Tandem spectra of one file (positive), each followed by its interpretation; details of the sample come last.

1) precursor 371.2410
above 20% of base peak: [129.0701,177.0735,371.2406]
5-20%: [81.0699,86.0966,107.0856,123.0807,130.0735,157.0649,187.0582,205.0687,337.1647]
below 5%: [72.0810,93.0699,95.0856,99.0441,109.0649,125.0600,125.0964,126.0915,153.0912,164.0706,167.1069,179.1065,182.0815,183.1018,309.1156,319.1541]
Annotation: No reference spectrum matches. No confident formula. Small ions: 129.0701 C10H9+, 126.0915 C7H12NO+, 125.0964 C8H13O+, 123.0807 C8H11O+, 109.0649 C7H9O+, 107.0856 C8H11+, 95.0856 C7H11+, 86.0966 C5H12N+, 81.0699 C6H9+, 72.0810 C4H10N+. tR 3.2 min.

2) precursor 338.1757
above 20% of base peak: [126.0916 [C7H12NO+],157.0649 [C11H9O+],164.0707 [C9H10NO2+],182.0816 [C9H12NO3+]]
5-20%: [55.0547 [C4H7+],83.0857 [C6H11+],158.0682]
below 5%: [111.0807,123.0807,165.0913,182.1180]
Annotation: Ion formula probably C21H24NO3+. tR 3.2 min.

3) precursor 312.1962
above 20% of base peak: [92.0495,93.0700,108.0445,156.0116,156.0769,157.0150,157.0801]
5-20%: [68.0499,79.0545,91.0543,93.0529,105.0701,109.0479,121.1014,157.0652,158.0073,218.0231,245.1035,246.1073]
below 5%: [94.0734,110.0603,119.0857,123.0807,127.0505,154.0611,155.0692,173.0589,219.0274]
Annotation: The ion is C20H26NO2+. A better scan would help confirm this. tR 3.4 min.

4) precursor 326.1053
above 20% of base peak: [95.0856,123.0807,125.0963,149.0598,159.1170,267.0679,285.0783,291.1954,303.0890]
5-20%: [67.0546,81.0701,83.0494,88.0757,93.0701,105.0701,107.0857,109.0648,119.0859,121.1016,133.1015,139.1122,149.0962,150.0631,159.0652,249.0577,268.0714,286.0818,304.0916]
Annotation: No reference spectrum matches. No confident formula. Small ions: 159.1170 C12H15+, 149.0962 C10H13O+, 139.1122 C9H15O+, 133.1015 C10H13+, 125.0963 C8H13O+, 123.0807 C8H11O+, 121.1016 C9H13+, 119.0859 C9H11+, 109.0648 C7H9O+, 107.0857 C8H11+, 105.0701 C8H9+, 95.0856 C7H11+, 93.0701 C7H9+, 88.0757 C4H10NO+, 83.0494 C5H7O+, 81.0701 C6H9+, 67.0546 C5H7+. tR 4.0 min.

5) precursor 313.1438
above 20% of base peak: [128.1436,149.0599 [C9H9O2+],248.9005,267.1379 [C18H19O2+],277.1223 [C19H17O2+],295.1330 [C19H19O3+],313.1436 [C19H21O4+ precursor]]
5-20%: [67.0546 [C5H7+],81.0701 [C6H9+],93.0700 [C7H9+],95.0856 [C7H11+],105.0702 [C8H9+],107.0857 [C8H11+],109.0651 [C7H9O+],109.1015 [C8H13+],121.1015 [C9H13+],123.0807 [C8H11O+],123.1171 [C9H15+],127.0757 [C7H11O2+],135.1173 [C10H15+],137.0603 [C8H9O2+],223.1482 [C17H19+],249.1277 [C18H17O+],251.1429 [C18H19O+],253.1226 [C17H17O2+],282.1127,296.1368,297.1339]
Annotation: The ion is C19H21O4+. tR 4.0 min.

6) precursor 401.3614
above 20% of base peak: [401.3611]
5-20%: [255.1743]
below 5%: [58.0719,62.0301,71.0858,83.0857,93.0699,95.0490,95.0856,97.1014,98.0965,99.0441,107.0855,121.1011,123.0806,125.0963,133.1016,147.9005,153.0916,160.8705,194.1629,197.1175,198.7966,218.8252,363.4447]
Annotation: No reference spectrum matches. No confident formula. Small ions: 153.0916 C9H13O2+, 133.1016 C10H13+, 125.0963 C8H13O+, 123.0806 C8H11O+, 121.1011 C9H13+, 107.0855 C8H11+, 99.0441 C5H7O2+, 98.0965 C6H12N+, 97.1014 C7H13+, 95.0856 C7H11+, 95.0490 C6H7O+, 93.0699 C7H9+, 83.0857 C6H11+, 71.0858 C5H11+. tR 4.1 min.

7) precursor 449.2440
above 20% of base peak: [157.0649 [C11H9O+],168.1022 [C9H14NO2+],293.1861 [C16H25N2O3+]]
5-20%: [90.9767,108.0809 [C7H10N+],150.0916 [C9H12NO+],169.1055,275.1758 [C16H23N2O2+],294.1896]
below 5%: [126.0916,158.0684]
Annotation: Ion formula probably C27H33N2O4+. tR 4.2 min.

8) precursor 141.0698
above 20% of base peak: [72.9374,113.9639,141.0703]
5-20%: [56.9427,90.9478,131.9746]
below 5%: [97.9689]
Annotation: The ion is C11H9+. Possibly formed in the source. Some main peaks are unassigned, so the spectrum may be mixed. tR 4.3 min.

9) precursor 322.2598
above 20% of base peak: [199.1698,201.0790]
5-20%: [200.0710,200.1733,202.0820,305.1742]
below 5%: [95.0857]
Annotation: The ion is C16H36NO5+. A better scan would help confirm this. Some main peaks are unassigned, so the spectrum may be mixed. tR 4.5 min.

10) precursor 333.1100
above 20% of base peak: [149.0599 [C9H9O2+],333.1101 [C19H18NaO4+ precursor]]
5-20%: [69.0702 [C5H9+],81.0700 [C6H9+],95.0856 [C7H11+],101.0600 [C5H9O2+],105.0336 [C7H5O+],109.1014 [C8H13+],123.0806 [C8H11O+],123.1173,137.0600 [C8H9O2+],147.1174 [C11H15+],150.0634,155.0705 [C8H11O3+],173.0807 [C8H13O4+],279.2323]
below 5%: [76.9359,80.0596,95.0488 [C6H7O+],99.0440 [C5H7O2+],107.0858 [C8H11+],111.0443 [C6H7O2+],120.1390,121.1014 [C9H13+],155.1069]
Annotation: Ion C19H18NaO4+, likely [M+Na]+ of C19H18O4; structure open. This ion alone may not settle the call. tR 4.5 min.

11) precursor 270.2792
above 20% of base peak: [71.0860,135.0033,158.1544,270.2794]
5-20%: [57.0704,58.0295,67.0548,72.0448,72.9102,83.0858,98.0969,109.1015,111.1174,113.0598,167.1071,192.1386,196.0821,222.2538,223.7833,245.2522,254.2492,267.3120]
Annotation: Ion formula probably C17H36NO+. tR 6.9 min.

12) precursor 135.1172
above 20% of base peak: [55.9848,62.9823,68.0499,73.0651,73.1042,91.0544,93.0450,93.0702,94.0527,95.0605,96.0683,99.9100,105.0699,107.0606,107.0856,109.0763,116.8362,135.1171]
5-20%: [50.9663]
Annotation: Ion formula probably C10H15+. Possibly formed in the source. tR 6.9 min.

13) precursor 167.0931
above 20% of base peak: [124.0873 [C6H10N3+],125.0826 [C5H9N4+]]
5-20%: [59.0609 [C2H7N2+],109.0763 [C6H9N2+],122.0716 [C6H8N3+],125.0715 [C6H9N2O+],125.0902,126.1028,150.1028,167.0932 [C7H11N4O+ precursor]]
below 5%: [83.0606,89.0599,111.0920,126.0858,149.0825]
Annotation: Ion C7H11N4O+, likely [M+H]+ of C7H10N4O; structure open. tR 8.2 min.
Possible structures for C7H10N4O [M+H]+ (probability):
- N-(2-amino-6-methylpyrimidin-4-yl)acetamide, CC(=O)Nc1cc(C)nc(N)n1, p=0.06
- CC(=O)Nc1nnc(C)c(C)n1 (in silico), p=0.05
- not listed, p=0.89

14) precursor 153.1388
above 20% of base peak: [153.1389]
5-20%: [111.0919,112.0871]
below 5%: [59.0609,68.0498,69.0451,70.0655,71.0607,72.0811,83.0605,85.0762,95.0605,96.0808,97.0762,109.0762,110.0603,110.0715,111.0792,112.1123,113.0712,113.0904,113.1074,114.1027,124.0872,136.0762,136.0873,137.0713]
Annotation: The ion is C9H17N2+. tR 8.2 min.

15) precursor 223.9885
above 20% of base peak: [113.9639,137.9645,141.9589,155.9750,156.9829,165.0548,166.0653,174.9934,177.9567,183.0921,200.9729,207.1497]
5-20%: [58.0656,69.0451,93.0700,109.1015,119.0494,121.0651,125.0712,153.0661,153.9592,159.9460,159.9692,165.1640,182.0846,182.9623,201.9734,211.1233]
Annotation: Likely inorganic or metal-containing ion. tR 8.3 min.

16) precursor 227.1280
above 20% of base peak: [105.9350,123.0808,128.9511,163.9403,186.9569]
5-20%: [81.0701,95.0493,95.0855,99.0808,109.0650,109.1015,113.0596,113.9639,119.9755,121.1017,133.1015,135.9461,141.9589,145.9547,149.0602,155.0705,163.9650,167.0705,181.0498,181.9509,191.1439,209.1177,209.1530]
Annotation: Ion C12H19O4+, likely [M+H]+ of C12H18O4; structure open. Some main peaks are unassigned, so the spectrum may be mixed. tR 8.9 min.

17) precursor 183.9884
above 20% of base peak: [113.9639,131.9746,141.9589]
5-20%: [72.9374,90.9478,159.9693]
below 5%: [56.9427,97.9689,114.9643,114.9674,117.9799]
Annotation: Likely inorganic or metal-containing ion. tR 9.0 min.

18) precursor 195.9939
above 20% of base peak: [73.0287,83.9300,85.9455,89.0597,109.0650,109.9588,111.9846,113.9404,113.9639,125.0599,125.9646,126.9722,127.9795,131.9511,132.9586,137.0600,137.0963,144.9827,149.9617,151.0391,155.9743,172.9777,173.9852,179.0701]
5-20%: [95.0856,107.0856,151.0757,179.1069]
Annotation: Likely inorganic or metal-containing ion. tR 9.0 min.

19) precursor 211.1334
above 20% of base peak: [105.0336 [C7H5O+],149.0600 [C9H9O2+]]
5-20%: [57.0340 [C3H5O+],70.0655,83.0493 [C5H7O+],88.0758,89.0597,93.0702 [C7H9+],95.0858 [C7H11+],99.0442 [C5H7O2+],105.0703 [C8H9+],106.0372,107.0857 [C8H11+],109.0651 [C7H9O+],109.1013 [C8H13+],123.0805 [C8H11O+],125.0601 [C7H9O2+],133.1015 [C10H13+],135.0811 [C9H11O+],135.1171 [C10H15+],150.0632,151.0392,153.0915 [C9H13O2+],167.0705 [C9H11O3+],193.0986,193.1231 [C12H17O2+],193.9303,195.1230]
Annotation: Ion C12H19O3+, likely [M+H]+ of C12H18O3; structure open. tR 9.5 min.

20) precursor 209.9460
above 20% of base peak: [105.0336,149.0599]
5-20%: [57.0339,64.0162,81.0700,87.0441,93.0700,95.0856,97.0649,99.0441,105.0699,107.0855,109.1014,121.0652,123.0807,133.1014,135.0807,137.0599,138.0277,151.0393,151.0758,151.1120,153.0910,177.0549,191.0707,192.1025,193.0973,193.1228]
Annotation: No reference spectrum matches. No confident formula. tR 9.8 min.

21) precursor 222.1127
above 20% of base peak: [58.0656 [C3H8N+],113.9639,119.0494 [C8H7O+],141.9589,155.9749,159.9693,165.0548 [C9H9O3+],178.1229 [C11H16NO+],222.1126 [C12H16NO3+ precursor]]
5-20%: [59.0734,60.0812 [C3H10N+],72.9375,79.0544 [C6H7+],91.0543 [C7H7+],93.0700 [C7H9+],121.0651 [C8H9O+],131.9744,135.0443 [C8H7O2+],137.9645,156.9825,163.0392 [C9H7O3+],177.9566,179.1263,182.9622,182.9855,200.9727]
below 5%: [139.9636,174.9932]
Annotation: The ion is C12H16NO3+. tR 9.8 min.

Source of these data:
Species: Homo sapiens
Acquired on: Q Exactive
Study design: Untargeted LC-MS metabolomics of human stool samples from an Alzheimer's disease research center cohort.
Material: stool
Project: U19 Stanford ADRC Samples
